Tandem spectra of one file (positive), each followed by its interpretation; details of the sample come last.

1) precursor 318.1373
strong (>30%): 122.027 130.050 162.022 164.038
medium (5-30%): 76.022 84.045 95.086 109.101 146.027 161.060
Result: Tentative composition C14H24NO5S+. Confidence 0.53. Retention 212 s.
Peaks: 76.022 C2H6NS+ | 84.045 C4H6NO+ | 95.086 C7H11+ | 109.101 C8H13+ | 122.027 C3H8NO2S+ loss of C11H16O3 | 130.050 C5H8NO3+ loss of C9H16O2S | 146.027 C5H8NO2S+ loss of C9H16O3 | 161.060 C10H9O2+ loss of C4H15NO3S | 162.022 C5H8NO3S+ loss of C9H16O2 | 164.038 C5H10NO3S+ loss of C9H14O2

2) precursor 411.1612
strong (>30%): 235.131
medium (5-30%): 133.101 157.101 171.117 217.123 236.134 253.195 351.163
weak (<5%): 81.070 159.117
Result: Ion C18H28NaO9+, likely [M+Na]+ of C18H28O9; structure open. Confidence 0.78. Retention 194 s.
Peaks: 81.070 C6H9+ | 133.101 C10H13+ | 157.101 C12H13+ | 159.117 C12H15+ | 171.117 C13H15+ | 217.123 C14H17O2+ loss of C4H11NaO7 | 235.131 C12H20NaO3+ loss of C6H8O6

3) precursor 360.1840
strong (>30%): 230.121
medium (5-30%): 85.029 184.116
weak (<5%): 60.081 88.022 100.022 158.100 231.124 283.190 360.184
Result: Tentative composition C17H30NO5S+. This scan alone may not settle the call. Confidence 0.75. Retention 206 s.
Peaks: 85.029 C4H5O2+ | 158.100 C8H16NS+ | 184.116 C10H18NS+ loss of C7H12O5 | 230.121 C11H20NO2S+ loss of C6H10O3 | 360.184 C17H30NO5S+ (precursor)

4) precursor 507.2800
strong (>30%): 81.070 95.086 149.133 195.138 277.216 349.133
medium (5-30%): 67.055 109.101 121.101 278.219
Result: Tentative composition C24H43O11+. Confidence 0.70. Retention 210 s.
Peaks: 67.055 C5H7+ | 81.070 C6H9+ | 95.086 C7H11+ | 109.101 C8H13+ | 121.101 C9H13+ | 149.133 C11H17+ | 195.138 C12H19O2+ | 277.216 C18H29O2+

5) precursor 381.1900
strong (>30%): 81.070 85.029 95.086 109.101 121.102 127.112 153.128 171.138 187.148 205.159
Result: Tentative composition C20H29O7+. This scan alone may not settle the call. Confidence 0.75. Retention 192 s.
Peaks: 81.070 C6H9+ | 85.029 C4H5O2+ | 95.086 C7H11+ | 109.101 C8H13+ | 121.102 C9H13+ | 127.112 C8H15O+ | 153.128 C10H17O+ | 171.138 C10H19O2+ | 187.148 C14H19+ loss of C6H10O7 | 205.159 C14H21O+ loss of C6H8O6

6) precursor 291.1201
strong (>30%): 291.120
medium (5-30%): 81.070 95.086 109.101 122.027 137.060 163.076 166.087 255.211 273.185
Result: Composition C14H20NaO5+; not identified further. Another ion of the same compound would help confirm this. Confidence 0.96. Retention 193 s.
Peaks: 81.070 C6H9+ | 95.086 C7H11+ loss of C7H9NaO5 | 109.101 C8H13+ loss of C6H7NaO5 | 137.060 C8H9O2+ loss of C6H11NaO3 | 163.076 C10H11O2+ loss of C4H9NaO3 | 291.120 C14H20NaO5+ (precursor)

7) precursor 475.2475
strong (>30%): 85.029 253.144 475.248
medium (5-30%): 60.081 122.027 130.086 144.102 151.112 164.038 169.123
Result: Ion C22H39N2O7S+, likely [M+H]+ of C22H38N2O7S; structure open. Confidence 0.78. Retention 198 s.
Candidates for C22H38N2O7S [M+H]+, with the chance of each: CCCCCC=CC(CC(=O)OC(CC(=O)[O-])C[N+](C)(C)C)SCC(NC(C)=O)C(=O)O (in silico): 0.15 | not listed: 0.85
Peaks: 60.081 C3H10N+ | 85.029 C4H5O2+ | 122.027 C3H8NO2S+ | 130.086 C6H12NO2+ | 144.102 C7H14NO2+ | 151.112 C10H15O+ | 164.038 C5H10NO3S+ | 169.123 C10H17O2+ | 253.144 C14H21O4+ | 475.248 C22H39N2O7S+ (precursor)

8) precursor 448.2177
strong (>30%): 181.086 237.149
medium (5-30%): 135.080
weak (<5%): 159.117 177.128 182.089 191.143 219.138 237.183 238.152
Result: Tentative composition C20H34NO10+. Confidence 0.57. Retention 204 s.
Peaks: 135.080 C9H11O+ | 181.086 C10H13O3+ | 237.149 C14H21O3+

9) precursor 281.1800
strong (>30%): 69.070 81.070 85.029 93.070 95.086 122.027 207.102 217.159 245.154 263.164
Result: Fragments with one fitting formula: 95.086 C7H11+, 93.070 C7H9+, 81.070 C6H9+, 69.070 C5H9+. Retention 207 s.

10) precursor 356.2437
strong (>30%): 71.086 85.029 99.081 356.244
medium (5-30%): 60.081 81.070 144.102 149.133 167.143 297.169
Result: A weak lead: CAR 12:2;O, C19H33NO5, [M+H]+. Confidence 0.83. Retention 197 s.
Peaks: 60.081 C3H10N+ | 71.086 C5H11+ | 81.070 C6H9+ | 85.029 C4H5O2+ | 99.081 C6H11O+ | 144.102 C7H14NO2+ | 149.133 C11H17+ | 167.143 C11H19O+ loss of C8H15NO4 | 297.169 C16H25O5+ loss of C3H9N | 356.244 C19H34NO5+ (precursor)

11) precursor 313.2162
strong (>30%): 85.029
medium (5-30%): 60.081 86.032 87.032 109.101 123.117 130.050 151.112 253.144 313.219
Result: Tentative composition C21H29O2+. Another ion of the same compound would help confirm this. Confidence 0.60. Retention 201 s.
Peaks: 85.029 C4H5O2+ | 109.101 C8H13+ | 123.117 C9H15+ loss of C12H14O2 | 151.112 C10H15O+ loss of C11H14O | 313.219 C21H29O2+ (precursor)

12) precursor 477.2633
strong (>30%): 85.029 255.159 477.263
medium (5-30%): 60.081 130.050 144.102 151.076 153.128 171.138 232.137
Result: Ion C22H41N2O7S+, likely [M+H]+ of C22H40N2O7S; structure open. Confidence 0.84. Retention 207 s.
Candidates for C22H40N2O7S [M+H]+, with the chance of each: CCCCCCCC(CC(=O)OC(CC(=O)[O-])C[N+](C)(C)C)SCC(NC(C)=O)C(=O)O (in silico): 0.13 | not listed: 0.87
Peaks: 60.081 C3H10N+ | 85.029 C4H5O2+ | 130.050 C5H8NO3+ | 144.102 C7H14NO2+ | 151.076 C9H11O2+ | 153.128 C10H17O+ | 171.138 C10H19O2+ | 232.137 C11H22NO2S+ | 255.159 C14H23O4+ | 477.263 C22H41N2O7S+ (precursor)

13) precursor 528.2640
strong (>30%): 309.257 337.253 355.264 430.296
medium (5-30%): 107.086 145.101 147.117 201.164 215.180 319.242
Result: Ion C26H42NO8S+, likely [M+H]+ of C26H41NO8S; structure open. Likely class: Steroids and steroid derivatives. Confidence 0.83. Retention 212 s.
Candidates for C26H41NO8S [M+H]+, with the chance of each: CC(CCC(=O)NCC(=O)O)C1CCC2C3CCC4CC(OS(=O)(=O)O)CCC4(C)C3CC(=O)C12C (in silico): 0.12 | not listed: 0.88
Peaks: 107.086 C8H11+ | 145.101 C11H13+ | 147.117 C11H15+ | 201.164 C15H21+ | 215.180 C16H23+ | 309.257 C23H33+ | 319.242 C24H31+ | 337.253 C24H33O+ loss of C2H9NO7S | 355.264 C24H35O2+ loss of C2H7NO6S | 430.296 C26H40NO4+ loss of H2O4S

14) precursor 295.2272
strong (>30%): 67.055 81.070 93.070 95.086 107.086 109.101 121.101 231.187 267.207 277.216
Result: Mass differences fit H2O to 277.216. Fragments with one fitting formula: 121.101 C9H13+, 109.101 C8H13+, 107.086 C8H11+, 95.086 C7H11+, 93.070 C7H9+, 81.070 C6H9+, 67.055 C5H7+. Retention 209 s.

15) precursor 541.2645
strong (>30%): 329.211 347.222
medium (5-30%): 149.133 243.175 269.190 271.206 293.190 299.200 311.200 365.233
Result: [M+H]+ of C27H40O11; a weak lead is CC12CCC(OC3OC(C(=O)O)C(O)C(O)C3O)CC1CCC1C2C(=O)CC2(C)C1CCC2(O)C(=O)CO or something close to it. Confidence 0.52. Retention 194 s.
Candidates for C27H40O11 [M+H]+, with the chance of each: CC12CCC(OC3OC(C(=O)O)C(O)C(O)C3O)CC1CCC1C2C(=O)CC2(C)C1CCC2(O)C(=O)CO: 0.33 | CC12CCC(O)CC1CCC1C2C(=O)CC2(C)C1CCC2(O)C(=O)COC1OC(C(=O)O)C(O)C(O)C1O: 0.23 | not listed: 0.44
Peaks: 149.133 C11H17+ | 243.175 C17H23O+ | 269.190 C19H25O+ | 271.206 C19H27O+ | 293.190 C21H25O+ | 299.200 C20H27O2+ | 311.200 C21H27O2+ | 329.211 C21H29O3+ | 347.222 C21H31O4+ loss of C6H10O7 | 365.233 C21H33O5+ loss of C6H8O6

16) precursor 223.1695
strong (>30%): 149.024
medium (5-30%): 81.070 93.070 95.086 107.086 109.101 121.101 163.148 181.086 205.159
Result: Composition C14H23O2+; not identified further. Some main peaks are unassigned, so the spectrum may be mixed. Retention 198 s.

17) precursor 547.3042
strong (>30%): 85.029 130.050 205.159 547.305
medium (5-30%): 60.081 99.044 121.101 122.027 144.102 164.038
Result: Tentative formulas, best first: C26H47N2O8S+, score 0.12. Fragments with one fitting formula: 130.050 C5H8NO3+, 121.101 C9H13+, 85.029 C4H5O2+, 60.081 C3H10N+. Retention 202 s.

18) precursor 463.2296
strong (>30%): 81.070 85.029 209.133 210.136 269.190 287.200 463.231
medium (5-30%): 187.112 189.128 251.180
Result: Ion C25H35O8+, likely [M+H]+ of C25H34O8; structure open. Confidence 0.75. Retention 205 s.
Candidates for C25H34O8 [M+H]+, with the chance of each: 6-dehydrotestosterone 17-glucosiduronic acid, CC12CCC(=O)C=C1C=CC1C2CCC2(C)C(OC3OC(C(=O)O)C(O)C(O)C3O)CCC12: 0.07 | CC12CCC3C(CC=C4C=C(OC5OC(C(=O)O)C(O)C(O)C5O)CCC43C)C1CCC2=O: 0.05 | not listed: 0.88
Peaks: 81.070 C6H9+ | 85.029 C4H5O2+ | 187.112 C13H15O+ | 189.128 C13H17O+ | 209.133 C16H17+ | 251.180 C19H23+ | 269.190 C19H25O+ loss of C6H10O7 | 287.200 C19H27O2+ loss of C6H8O6 | 463.231 C25H35O8+ (precursor)

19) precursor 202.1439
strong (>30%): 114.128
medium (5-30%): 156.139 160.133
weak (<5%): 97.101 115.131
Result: [M+H]+ of C10H19NO3, probably N-Acetylaminooctanoic acid, CCCCCCC(NC(C)=O)C(=O)O. Confidence 0.73. Retention 197 s.
Candidates for C10H19NO3 [M+H]+, with the chance of each: N-Acetylaminooctanoic acid, CCCCCCC(NC(C)=O)C(=O)O: 0.73 | not listed: 0.27
Peaks: 114.128 C7H16N+ loss of C3H4O3 | 156.139 C9H18NO+ loss of CH2O2 | 160.133 C8H18NO2+ loss of C2H2O

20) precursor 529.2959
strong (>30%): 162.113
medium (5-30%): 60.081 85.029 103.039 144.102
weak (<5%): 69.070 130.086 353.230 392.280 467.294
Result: Tentative formulas, best first: C26H45N2O7S+, score 0.14. Fragments with one fitting formula: 103.039 C4H7O3+, 85.029 C4H5O2+, 60.081 C3H10N+. Retention 207 s.

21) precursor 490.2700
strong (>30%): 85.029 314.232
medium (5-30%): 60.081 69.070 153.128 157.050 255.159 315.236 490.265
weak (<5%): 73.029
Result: Tentative formulas, best first: C20H46NO8P2+, score 0.39. Fragments with one fitting formula: 85.029 C4H5O2+, 69.070 C5H9+, 60.081 C3H10N+. Retention 195 s.

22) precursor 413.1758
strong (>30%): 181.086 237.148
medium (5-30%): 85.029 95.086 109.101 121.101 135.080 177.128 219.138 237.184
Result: Ion C18H30NaO9+, likely [M+Na]+ of C18H30O9; structure open. Another ion of the same compound would help confirm this. Confidence 0.72. Retention 204 s.
Peaks: 85.029 C4H5O2+ | 95.086 C7H11+ | 109.101 C8H13+ | 121.101 C9H13+ | 135.080 C9H11O+ | 177.128 C12H17O+ | 181.086 C10H13O3+ | 219.138 C14H19O2+ loss of C4H11NaO7 | 237.148 C14H21O3+ loss of C4H9NaO6 | 237.184 C13H26NaO2+ loss of C5H4O7

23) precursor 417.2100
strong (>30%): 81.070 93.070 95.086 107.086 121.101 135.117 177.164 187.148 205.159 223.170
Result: Tentative composition C20H33O9+. Confidence 0.63. Retention 202 s.
Peaks: 81.070 C6H9+ | 93.070 C7H9+ | 95.086 C7H11+ | 107.086 C8H11+ | 121.101 C9H13+ | 135.117 C10H15+ | 177.164 C13H21+ | 187.148 C14H19+ | 205.159 C14H21O+ | 223.170 C14H23O2+ loss of C6H10O7

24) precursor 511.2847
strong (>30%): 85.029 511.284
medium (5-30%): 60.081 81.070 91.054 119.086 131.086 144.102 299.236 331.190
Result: Tentative formulas, best first: C26H43N2O6S+, score 0.23. Fragments with one fitting formula: 131.086 C10H11+, 119.086 C9H11+, 91.054 C7H7+, 85.029 C4H5O2+, 81.070 C6H9+, 60.081 C3H10N+. Retention 204 s.

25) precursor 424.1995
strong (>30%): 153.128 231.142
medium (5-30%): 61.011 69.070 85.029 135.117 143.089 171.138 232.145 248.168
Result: Tentative formulas, best first: C18H34NO8S+, score 0.37. Mass differences fit C6H8O6 to 248.168. Fragments with one fitting formula: 135.117 C10H15+, 85.029 C4H5O2+, 69.070 C5H9+. Retention 197 s.

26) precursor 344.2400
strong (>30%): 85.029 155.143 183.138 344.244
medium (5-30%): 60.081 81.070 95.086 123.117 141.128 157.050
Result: Fragments with one fitting formula: 123.117 C9H15+, 95.086 C7H11+, 85.029 C4H5O2+, 81.070 C6H9+, 60.081 C3H10N+. Retention 198 s.

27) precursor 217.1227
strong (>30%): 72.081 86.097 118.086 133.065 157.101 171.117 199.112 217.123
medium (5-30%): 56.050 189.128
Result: Mass differences fit H2O to 199.112, CO to 189.128, CH2O2 to 171.117, C2H4O2 to 157.101. Fragments with one fitting formula: 171.117 C13H15+, 157.101 C12H13+, 86.097 C5H12N+, 72.081 C4H10N+, 56.050 C3H6N+. Retention 201 s.

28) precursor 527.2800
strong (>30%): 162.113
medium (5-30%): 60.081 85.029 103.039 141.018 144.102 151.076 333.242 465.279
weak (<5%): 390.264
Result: Tentative formulas, best first: C26H43N2O7S+, score 0.11. Fragments with one fitting formula: 103.039 C4H7O3+, 85.029 C4H5O2+, 60.081 C3H10N+. Retention 194 s.

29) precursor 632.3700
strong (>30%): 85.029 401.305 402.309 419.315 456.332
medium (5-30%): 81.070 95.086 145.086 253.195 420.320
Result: Tentative composition C32H55O12+. The selected precursor is its M+1 isotope peak. Confidence 0.50. Retention 209 s.

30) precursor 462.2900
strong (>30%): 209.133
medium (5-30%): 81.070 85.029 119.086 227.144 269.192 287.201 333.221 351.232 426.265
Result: Fragments with one fitting formula: 119.086 C9H11+, 85.029 C4H5O2+, 81.070 C6H9+. Retention 208 s.

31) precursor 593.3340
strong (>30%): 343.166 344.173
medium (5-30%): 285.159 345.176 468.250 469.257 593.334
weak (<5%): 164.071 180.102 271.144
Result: Ion C33H45N4O6+, likely [M+H]+ of C33H44N4O6; structure open. Likely class: Tetrapyrroles and derivatives. Confidence 0.74. Retention 196 s.
Candidates for C33H44N4O6 [M+H]+, with the chance of each: CCC1=C(C)C(Cc2[nH]c(C=C3N=C(CC4NC(=O)C(C)C4CC)C(C)=C3CCC(=O)O)c(CCC(=O)O)c2C)NC1=O (in silico): 0.16 | not listed: 0.84
Peaks: 285.159 C17H21N2O2+ | 343.166 C19H23N2O4+ | 344.173 C19H24N2O4+• | 468.250 C26H34N3O5+ loss of C7H11NO | 469.257 C28H37O6+ loss of C5H8N4 | 593.334 C33H45N4O6+ (precursor)

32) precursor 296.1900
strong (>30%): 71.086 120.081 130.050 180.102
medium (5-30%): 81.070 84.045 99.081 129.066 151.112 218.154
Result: Fragments with one fitting formula: 120.081 C8H10N+, 84.045 C4H6NO+, 81.070 C6H9+, 71.086 C5H11+. Retention 206 s.

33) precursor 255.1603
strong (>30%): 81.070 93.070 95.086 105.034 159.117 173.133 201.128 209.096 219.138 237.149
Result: Composition C14H23O4+; not identified further. Confidence 1.00. Retention 195 s.
Peaks: 81.070 C6H9+ loss of C8H14O4 | 93.070 C7H9+ loss of C7H14O4 | 95.086 C7H11+ loss of C7H12O4 | 105.034 C7H5O+ loss of C7H18O3 | 159.117 C12H15+ loss of C2H8O4 | 173.133 C13H17+ loss of CH6O4 | 201.128 C14H17O+ loss of 3 H2O | 219.138 C14H19O2+ loss of 2 H2O | 237.149 C14H21O3+ loss of H2O

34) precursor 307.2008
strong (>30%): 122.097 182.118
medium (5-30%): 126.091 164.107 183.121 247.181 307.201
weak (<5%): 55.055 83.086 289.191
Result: Tentative composition C17H27N2O3+. Confidence 0.51. Retention 210 s.
Peaks: 83.086 C6H11+ | 122.097 C8H12N+ loss of C9H15NO3 | 126.091 C7H12NO+ loss of C10H15NO2 | 164.107 C10H14NO+ loss of C7H13NO2 | 182.118 C10H16NO2+ loss of C7H11NO | 247.181 C15H23N2O+ loss of C2H4O2 | 307.201 C17H27N2O3+ (precursor)

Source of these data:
Organism: Homo sapiens
Acquired on: Q Exactive
Material: urine
Clinical group: healthy
Extract: methanol
Method: C18 positive ESI, Q Exactive
Dataset: Amerindians UrbanizationGradient
Tags: feces, urine, skin, urban
